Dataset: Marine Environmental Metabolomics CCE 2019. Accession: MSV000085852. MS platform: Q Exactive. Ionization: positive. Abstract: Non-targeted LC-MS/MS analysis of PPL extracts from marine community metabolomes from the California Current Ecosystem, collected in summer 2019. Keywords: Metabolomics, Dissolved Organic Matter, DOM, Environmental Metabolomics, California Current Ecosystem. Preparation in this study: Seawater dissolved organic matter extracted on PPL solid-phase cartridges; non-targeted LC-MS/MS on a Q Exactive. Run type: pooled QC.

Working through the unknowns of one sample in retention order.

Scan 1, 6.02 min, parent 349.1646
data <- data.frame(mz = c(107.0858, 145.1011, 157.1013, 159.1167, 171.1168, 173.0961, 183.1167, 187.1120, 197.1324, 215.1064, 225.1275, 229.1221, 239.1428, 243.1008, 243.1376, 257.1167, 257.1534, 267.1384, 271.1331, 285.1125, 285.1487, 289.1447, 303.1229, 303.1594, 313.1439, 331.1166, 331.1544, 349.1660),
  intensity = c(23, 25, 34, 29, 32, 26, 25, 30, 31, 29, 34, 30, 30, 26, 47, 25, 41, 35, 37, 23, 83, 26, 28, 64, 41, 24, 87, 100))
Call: Ion C19H25O6+, likely [M+H]+ of C19H24O6; structure open. (p = 0.90).
Peak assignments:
349.1660 C19H25O6+ (precursor)
331.1544 C19H23O5+
313.1439 C19H21O4+
303.1594 C18H23O4+
303.1229 C17H19O5+
289.1447 C17H21O4+
285.1487 C18H21O3+
285.1125 C17H17O4+
271.1331 C17H19O3+
267.1384 C18H19O2+
229.1221 C15H17O2+
225.1275 C16H17O+
215.1064 C14H15O2+
197.1324 C15H17+
187.1120 C13H15O+
183.1167 C14H15+
173.0961 C12H13O+
171.1168 C13H15+
159.1167 C12H15+
157.1013 C12H13+
107.0858 C8H11+

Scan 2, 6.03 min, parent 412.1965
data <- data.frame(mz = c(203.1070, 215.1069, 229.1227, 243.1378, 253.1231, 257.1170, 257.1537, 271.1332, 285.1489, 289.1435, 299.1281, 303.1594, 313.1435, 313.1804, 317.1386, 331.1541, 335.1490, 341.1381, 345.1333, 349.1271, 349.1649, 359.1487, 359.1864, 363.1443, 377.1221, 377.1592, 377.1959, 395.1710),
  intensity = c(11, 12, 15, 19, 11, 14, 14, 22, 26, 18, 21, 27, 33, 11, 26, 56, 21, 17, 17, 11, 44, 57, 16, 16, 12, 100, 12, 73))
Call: Ion C20H30NO8+, likely [M+NH4]+ of C20H26O8; structure open. (p = 0.98).
Peak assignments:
395.1710 C20H27O8+
363.1443 C19H23O7+
349.1649 C19H25O6+
345.1333 C19H21O6+
335.1490 C18H23O6+
331.1541 C19H23O5+
317.1386 C18H21O5+
313.1435 C19H21O4+
303.1594 C18H23O4+
299.1281 C18H19O4+
289.1435 C17H21O4+
285.1489 C18H21O3+
271.1332 C17H19O3+
257.1537 C17H21O2+
253.1231 C17H17O2+
243.1378 C16H19O2+
229.1227 C15H17O2+
215.1069 C14H15O2+
203.1070 C13H15O2+

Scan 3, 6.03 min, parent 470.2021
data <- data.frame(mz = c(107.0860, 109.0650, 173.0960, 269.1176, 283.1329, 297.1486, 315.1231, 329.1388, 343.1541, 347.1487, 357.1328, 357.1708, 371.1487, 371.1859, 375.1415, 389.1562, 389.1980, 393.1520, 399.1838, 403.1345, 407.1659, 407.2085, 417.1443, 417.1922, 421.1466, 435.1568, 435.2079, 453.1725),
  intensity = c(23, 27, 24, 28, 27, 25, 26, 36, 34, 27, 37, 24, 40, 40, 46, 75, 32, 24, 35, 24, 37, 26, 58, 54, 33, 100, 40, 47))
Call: Ion C22H32NO10+, likely [M+NH4]+ of C22H28O10; structure open.

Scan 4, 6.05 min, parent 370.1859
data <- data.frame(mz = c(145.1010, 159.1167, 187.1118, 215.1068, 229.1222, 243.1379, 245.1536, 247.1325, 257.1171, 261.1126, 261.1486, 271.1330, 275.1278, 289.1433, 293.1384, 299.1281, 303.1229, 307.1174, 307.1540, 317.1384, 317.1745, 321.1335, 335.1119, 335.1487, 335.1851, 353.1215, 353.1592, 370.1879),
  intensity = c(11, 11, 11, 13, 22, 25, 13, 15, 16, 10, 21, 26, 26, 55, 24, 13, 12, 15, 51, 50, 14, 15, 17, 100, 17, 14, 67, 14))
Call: Ion C18H28NO7+, likely [M+NH4]+ of C18H24O7; structure open. (p = 0.98).
Peak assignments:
370.1879 C18H28NO7+ (precursor)
321.1335 C17H21O6+
317.1384 C18H21O5+
307.1540 C17H23O5+
303.1229 C17H19O5+
299.1281 C18H19O4+
293.1384 C16H21O5+
275.1278 C16H19O4+
271.1330 C17H19O3+
261.1486 C16H21O3+
261.1126 C15H17O4+
257.1171 C16H17O3+
245.1536 C16H21O2+
243.1379 C16H19O2+
229.1222 C15H17O2+
187.1118 C13H15O+
159.1167 C12H15+

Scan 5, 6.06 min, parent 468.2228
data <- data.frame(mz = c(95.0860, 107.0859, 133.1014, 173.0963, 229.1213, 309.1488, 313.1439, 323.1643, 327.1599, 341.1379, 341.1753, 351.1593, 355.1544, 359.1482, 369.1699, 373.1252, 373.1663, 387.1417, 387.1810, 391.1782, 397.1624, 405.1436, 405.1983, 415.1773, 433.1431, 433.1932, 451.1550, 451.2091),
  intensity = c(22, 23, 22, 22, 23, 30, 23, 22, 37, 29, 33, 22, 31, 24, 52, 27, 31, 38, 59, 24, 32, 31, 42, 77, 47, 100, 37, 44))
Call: Ion C23H34NO9+, likely [M+NH4]+ of C23H30O9; structure open.

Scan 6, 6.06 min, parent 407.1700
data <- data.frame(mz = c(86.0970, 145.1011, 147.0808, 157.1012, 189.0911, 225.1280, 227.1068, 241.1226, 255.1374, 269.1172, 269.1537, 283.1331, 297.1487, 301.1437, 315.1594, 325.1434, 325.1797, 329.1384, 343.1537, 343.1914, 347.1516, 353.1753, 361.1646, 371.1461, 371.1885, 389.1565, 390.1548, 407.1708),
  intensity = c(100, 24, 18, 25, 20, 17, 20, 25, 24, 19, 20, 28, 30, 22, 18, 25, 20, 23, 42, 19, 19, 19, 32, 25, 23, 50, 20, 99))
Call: Mass differences fit C6H12O6 to 227.1068. Small ions: 157.1012 C12H13+, 86.0970 C5H12N+.

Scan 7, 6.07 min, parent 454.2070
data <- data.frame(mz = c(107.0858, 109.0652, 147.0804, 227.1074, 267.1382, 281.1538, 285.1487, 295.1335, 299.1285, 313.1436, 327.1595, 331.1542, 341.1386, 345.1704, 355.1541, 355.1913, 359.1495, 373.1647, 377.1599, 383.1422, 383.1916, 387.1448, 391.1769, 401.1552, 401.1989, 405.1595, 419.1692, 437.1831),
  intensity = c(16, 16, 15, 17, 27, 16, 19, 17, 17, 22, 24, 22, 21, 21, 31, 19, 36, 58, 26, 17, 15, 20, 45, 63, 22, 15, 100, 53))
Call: Ion C22H32NO9+, likely [M+NH4]+ of C22H28O9; structure open. Class: Prenol lipids. (p = 0.93).
Peak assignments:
437.1831 C22H29O9+
391.1769 C21H27O7+
387.1448 C21H23O7+
377.1599 C20H25O7+
373.1647 C21H25O6+
359.1495 C20H23O6+
355.1541 C21H23O5+
345.1704 C20H25O5+
341.1386 C20H21O5+
331.1542 C19H23O5+
327.1595 C20H23O4+
313.1436 C19H21O4+
295.1335 C19H19O3+
285.1487 C18H21O3+
281.1538 C19H21O2+
227.1074 C15H15O2+
147.0804 C10H11O+
109.0652 C7H9O+
107.0858 C8H11+

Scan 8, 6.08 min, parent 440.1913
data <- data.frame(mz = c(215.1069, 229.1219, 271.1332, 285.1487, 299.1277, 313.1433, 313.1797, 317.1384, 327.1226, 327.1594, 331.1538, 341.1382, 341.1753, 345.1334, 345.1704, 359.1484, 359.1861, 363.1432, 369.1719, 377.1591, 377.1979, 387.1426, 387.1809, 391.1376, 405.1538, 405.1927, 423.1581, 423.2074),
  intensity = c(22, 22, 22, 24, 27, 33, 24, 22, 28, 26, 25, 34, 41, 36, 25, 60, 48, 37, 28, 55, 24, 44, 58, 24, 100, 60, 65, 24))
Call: Ion C21H30NO9+, likely [M+NH4]+ of C21H26O9; structure open.
